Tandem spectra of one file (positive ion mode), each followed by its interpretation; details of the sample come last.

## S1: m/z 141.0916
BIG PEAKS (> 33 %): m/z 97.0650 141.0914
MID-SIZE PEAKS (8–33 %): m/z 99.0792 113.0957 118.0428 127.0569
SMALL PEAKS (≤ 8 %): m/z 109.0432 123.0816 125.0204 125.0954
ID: The ion is C8H13O2+. This scan alone may not settle the call. Retention time: 1.0 min.
Peaks:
141.0914: precursor
113.0957: C7H13O+
97.0650: C6H9O+

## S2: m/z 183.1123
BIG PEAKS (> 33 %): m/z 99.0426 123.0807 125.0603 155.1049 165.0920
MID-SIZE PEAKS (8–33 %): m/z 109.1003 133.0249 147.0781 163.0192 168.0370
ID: Tentative composition C9H15N2O2+. This scan alone may not settle the call. Retention time: 1.2 min.

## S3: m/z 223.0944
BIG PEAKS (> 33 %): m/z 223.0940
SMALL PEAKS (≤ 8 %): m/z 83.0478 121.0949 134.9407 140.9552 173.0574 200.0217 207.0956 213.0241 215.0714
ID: Tentative composition C10H16NaO4+. This scan alone may not settle the call. Retention time: 1.2 min.

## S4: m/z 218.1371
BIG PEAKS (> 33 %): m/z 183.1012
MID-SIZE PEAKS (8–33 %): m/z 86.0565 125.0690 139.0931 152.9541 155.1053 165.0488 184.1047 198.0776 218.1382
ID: Mass differences fit H2O + NH3 to 183.1012. Retention time: 1.2 min.

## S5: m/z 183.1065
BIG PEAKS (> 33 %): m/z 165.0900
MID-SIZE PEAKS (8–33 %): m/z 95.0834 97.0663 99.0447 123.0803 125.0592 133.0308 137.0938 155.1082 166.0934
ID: No confident match or formula. Retention time: 1.3 min.

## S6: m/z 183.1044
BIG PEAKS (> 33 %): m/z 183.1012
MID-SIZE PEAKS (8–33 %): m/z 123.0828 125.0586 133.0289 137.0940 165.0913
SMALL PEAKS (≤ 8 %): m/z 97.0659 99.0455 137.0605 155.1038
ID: Mass differences fit C2H4O2 to 123.0828. Retention time: 1.3 min.

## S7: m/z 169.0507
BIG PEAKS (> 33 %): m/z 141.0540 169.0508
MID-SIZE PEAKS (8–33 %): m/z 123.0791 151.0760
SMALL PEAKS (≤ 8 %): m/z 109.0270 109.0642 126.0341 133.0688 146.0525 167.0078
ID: No annotation. Retention time: 1.3 min.

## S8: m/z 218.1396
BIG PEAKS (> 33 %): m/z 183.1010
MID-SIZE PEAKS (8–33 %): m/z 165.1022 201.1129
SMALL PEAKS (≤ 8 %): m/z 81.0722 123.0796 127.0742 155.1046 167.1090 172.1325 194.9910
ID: C10H20NO4+; most likely C10H16O4 as [M+NH4]+. No structure assigned. This scan alone may not settle the call. Retention time: 1.3 min.
Chance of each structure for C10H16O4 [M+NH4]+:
0.23 6,9-dioxo-decanoic acid, CC(=O)CCC(=O)CCCCC(=O)O
0.03 2-[1-(carboxymethyl)cyclohexyl]acetic acid, O=C(O)CC1(CC(=O)O)CCCCC1
0.74 other
Peaks:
201.1129: C10H17O4+
183.1010: C10H15O3+
172.1325: C9H18NO2+
123.0796: C8H11O+

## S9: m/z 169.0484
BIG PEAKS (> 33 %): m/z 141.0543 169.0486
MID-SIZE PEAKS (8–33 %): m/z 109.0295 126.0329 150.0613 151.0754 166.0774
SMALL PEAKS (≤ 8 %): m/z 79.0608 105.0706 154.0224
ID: Mass differences fit CO to 141.0543. Retention time: 1.4 min.

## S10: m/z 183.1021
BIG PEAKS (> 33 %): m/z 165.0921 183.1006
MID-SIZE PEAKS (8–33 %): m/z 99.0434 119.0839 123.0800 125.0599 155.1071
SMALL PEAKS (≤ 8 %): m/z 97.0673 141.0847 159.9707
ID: C10H15O3+; most likely C10H14O3 as [M+H]+. No structure assigned. This scan alone may not settle the call. Retention time: 1.4 min.
Peaks:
183.1006: precursor
165.0921: C10H13O2+
155.1071: C9H15O2+
125.0599: C7H9O2+
123.0800: C8H11O+
99.0434: C5H7O2+

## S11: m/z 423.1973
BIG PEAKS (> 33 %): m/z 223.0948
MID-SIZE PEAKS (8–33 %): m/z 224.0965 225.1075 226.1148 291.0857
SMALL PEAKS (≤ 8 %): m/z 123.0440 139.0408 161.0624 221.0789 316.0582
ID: Tentative composition C20H32NaO8+. This scan alone may not settle the call. Retention time: 1.4 min.
Peaks:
223.0948: C10H16NaO4+
221.0789: C10H14NaO4+

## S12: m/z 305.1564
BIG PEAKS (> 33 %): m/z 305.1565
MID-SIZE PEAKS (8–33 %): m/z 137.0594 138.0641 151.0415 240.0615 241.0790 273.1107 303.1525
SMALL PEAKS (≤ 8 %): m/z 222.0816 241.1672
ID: Tentative composition C12H26NaO7+. Another ion of the same compound would help confirm this. Retention time: 1.4 min.

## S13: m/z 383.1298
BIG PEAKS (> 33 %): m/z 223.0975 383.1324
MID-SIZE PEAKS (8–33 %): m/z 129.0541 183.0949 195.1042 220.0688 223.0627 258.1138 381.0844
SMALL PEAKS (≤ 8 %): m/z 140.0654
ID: Tentative composition C16H24NaO9+. This scan alone may not settle the call. Retention time: 1.5 min.
Chance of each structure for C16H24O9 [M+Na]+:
0.10 Deoxyloganic acid (Not validated), CC1CCC2C(C(=O)O)=COC(OC3OC(CO)C(O)C(O)C3O)C12
0.90 other
Peaks:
383.1324: precursor
223.0975: C12H15O4+
129.0541: C6H9O3+

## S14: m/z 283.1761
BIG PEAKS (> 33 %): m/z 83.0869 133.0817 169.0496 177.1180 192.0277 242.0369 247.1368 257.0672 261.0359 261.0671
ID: The ion is C12H27O7+. This scan alone may not settle the call. Retention time: 1.5 min.

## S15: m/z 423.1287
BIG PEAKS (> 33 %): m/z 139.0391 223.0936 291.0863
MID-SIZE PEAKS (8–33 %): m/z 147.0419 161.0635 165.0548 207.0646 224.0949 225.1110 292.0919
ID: [M+H]+ of C20H22O10; a weak lead is Oc1ccc(C2Oc3cc(OC4OCC(O)C(O)C4O)cc(O)c3CC2O)cc1O or something close to it. This scan alone may not settle the call. Retention time: 1.5 min.
Chance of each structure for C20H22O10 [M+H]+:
0.09 OCC1OC(Oc2cc(O)c3c(c2)OC(c2ccc(O)c(O)c2)C(O)C3)C(O)C1O
0.08 Oc1ccc(C2Oc3cc(OC4OCC(O)C(O)C4O)cc(O)c3CC2O)cc1O
0.03 Oc1cc(O)c2c(c1)OC(c1ccc(O)c(O)c1)C(OC1OCC(O)C(O)C1O)C2
0.80 other
Peaks:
291.0863: C15H15O6+
207.0646: C11H11O4+
165.0548: C9H9O3+
139.0391: C7H7O3+

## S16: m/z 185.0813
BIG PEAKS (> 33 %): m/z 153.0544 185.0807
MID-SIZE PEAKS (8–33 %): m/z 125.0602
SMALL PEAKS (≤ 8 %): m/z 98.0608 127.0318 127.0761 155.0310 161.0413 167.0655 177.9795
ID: The ion is C9H13O4+. Retention time: 1.6 min.

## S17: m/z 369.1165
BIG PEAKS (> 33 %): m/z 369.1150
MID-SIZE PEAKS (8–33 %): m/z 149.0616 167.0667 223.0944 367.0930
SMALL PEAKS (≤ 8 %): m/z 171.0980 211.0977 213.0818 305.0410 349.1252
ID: Tentative composition C15H22NaO9+. This scan alone may not settle the call. Retention time: 1.6 min.

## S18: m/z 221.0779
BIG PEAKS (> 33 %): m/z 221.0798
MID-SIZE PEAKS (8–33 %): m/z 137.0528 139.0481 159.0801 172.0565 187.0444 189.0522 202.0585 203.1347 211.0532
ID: Tentative composition C10H14NaO4+. This scan alone may not settle the call. Retention time: 1.7 min.

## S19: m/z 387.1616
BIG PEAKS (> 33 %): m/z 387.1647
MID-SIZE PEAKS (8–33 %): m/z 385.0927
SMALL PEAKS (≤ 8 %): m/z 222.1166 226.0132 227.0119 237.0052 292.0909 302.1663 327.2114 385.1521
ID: Tentative composition C16H28NaO9+. This spectrum alone may not be enough to confirm it. Retention time: 1.7 min.

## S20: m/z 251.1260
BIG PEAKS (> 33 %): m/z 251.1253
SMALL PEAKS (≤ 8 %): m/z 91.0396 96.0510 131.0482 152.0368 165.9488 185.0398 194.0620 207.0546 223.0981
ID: Tentative composition C12H20NaO4+. This scan alone may not settle the call. Retention time: 1.7 min.

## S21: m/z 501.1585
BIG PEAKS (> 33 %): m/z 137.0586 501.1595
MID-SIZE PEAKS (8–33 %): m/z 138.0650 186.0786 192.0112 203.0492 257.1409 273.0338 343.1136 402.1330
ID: Tentative composition C20H30NaO13+. This scan alone may not settle the call. Retention time: 1.7 min.

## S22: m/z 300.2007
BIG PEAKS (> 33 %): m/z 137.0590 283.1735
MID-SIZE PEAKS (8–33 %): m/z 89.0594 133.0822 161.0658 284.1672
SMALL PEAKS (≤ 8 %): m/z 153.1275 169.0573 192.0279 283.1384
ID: Tentatively Hexaethylene glycol, OCCOCCOCCOCCOCCOCCO (C12H26O7, [M+NH4]+). This scan alone may not settle the call. Retention time: 1.7 min.
Chance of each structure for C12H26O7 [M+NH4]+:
0.67 Hexaethylene glycol, OCCOCCOCCOCCOCCOCCO
0.33 other
Peaks:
153.1275: C10H17O+
137.0590: C8H9O2+
89.0594: C4H9O2+

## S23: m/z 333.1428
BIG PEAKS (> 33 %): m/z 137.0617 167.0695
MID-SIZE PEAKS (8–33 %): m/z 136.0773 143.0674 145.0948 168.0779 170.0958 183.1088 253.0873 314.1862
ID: By mass alone: 170.0958 C12H12N+. Retention time: 1.8 min.

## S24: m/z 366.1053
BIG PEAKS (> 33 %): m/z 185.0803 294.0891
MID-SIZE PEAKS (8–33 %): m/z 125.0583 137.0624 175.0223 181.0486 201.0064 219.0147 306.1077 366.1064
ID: Unassigned. Retention time: 1.8 min.

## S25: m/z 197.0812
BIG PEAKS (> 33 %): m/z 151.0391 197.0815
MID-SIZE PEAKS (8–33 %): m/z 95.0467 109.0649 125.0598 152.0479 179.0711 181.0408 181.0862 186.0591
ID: C10H13O4+; most likely C10H12O4 as [M+H]+. No structure assigned. Retention time: 1.8 min.
Peaks:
197.0815: precursor
179.0711: C10H11O3+
151.0391: C8H7O3+
125.0598: C7H9O2+
109.0649: C7H9O+

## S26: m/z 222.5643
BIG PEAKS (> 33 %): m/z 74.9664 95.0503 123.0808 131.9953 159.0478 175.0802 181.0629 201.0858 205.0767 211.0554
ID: Unassigned. Retention time: 1.8 min.

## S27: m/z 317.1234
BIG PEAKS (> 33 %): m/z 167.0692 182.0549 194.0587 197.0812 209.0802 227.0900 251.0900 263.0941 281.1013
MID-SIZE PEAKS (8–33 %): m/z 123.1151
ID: The ion is C14H21O8+. This scan alone may not settle the call. Retention time: 1.9 min.

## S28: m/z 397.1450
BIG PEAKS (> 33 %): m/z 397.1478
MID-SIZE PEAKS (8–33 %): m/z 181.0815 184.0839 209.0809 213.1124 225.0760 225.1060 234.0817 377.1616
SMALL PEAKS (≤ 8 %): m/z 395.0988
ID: Tentative composition C17H26NaO9+. This scan alone may not settle the call. Retention time: 2.0 min.

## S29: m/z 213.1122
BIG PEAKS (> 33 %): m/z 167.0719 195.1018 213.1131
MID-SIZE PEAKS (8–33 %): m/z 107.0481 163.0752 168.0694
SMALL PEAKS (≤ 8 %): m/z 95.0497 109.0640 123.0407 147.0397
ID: Tentative composition C11H17O4+. Retention time: 2.0 min.

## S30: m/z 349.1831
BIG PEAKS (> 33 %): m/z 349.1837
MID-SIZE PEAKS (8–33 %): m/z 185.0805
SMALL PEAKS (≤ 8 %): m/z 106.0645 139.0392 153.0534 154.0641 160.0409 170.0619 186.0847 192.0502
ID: Tentatively heptaethylene glycol, OCCOCCOCCOCCOCCOCCOCCO (C14H30O8, [M+Na]+). Another ion of the same compound would help confirm this. Retention time: 2.0 min.
Peaks:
349.1837: precursor
185.0805: C9H13O4+
139.0392: C7H7O3+
